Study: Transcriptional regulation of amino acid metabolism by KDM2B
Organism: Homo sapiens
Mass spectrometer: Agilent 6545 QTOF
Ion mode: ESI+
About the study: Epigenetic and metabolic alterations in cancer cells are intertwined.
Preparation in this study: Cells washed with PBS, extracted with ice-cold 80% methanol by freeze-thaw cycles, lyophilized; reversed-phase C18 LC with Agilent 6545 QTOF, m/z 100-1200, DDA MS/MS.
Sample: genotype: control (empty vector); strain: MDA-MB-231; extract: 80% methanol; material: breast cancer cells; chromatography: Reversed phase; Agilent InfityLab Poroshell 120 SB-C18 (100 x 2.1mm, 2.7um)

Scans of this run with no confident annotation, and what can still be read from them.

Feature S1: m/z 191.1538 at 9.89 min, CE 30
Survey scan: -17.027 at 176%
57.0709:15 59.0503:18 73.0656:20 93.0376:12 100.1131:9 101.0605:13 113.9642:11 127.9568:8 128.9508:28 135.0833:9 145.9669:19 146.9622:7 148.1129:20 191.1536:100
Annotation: Small ions: 148.1129 C10H14N+. No formula scored well. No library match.

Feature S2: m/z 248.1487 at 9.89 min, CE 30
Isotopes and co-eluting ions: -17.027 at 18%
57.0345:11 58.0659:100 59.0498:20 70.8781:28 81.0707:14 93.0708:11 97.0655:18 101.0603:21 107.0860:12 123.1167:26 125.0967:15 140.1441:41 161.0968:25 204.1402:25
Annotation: Tentative composition C11H22NO5+. Estimated probability 0.86.
Peaks: m/z 57.0345 C3H5O+ | m/z 58.0659 C3H8N+ | m/z 59.0498 C3H7O+ | m/z 81.0707 C6H9+ | m/z 93.0708 C7H9+ | m/z 97.0655 C6H9O+ | m/z 101.0603 C5H9O2+ | m/z 107.0860 C8H11+ | m/z 123.1167 C9H15+ | m/z 125.0967 C8H13O+ | m/z 140.1441 C9H18N+
Candidates for C11H21NO5 [M+H]+, with the chance of each: methylperoxy (2,2,6,6-tetramethylpiperidin-4-yl) carbonate, COOOC(=O)OC1CC(C)(C)NC(C)(C)C1: 0.13 | none of these: 0.87

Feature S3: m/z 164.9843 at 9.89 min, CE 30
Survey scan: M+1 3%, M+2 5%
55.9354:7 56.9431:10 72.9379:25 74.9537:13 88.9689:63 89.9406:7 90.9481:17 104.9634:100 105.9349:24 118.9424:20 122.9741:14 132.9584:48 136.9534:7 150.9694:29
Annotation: Likely inorganic or metal-containing ion. Estimated probability 0.80.
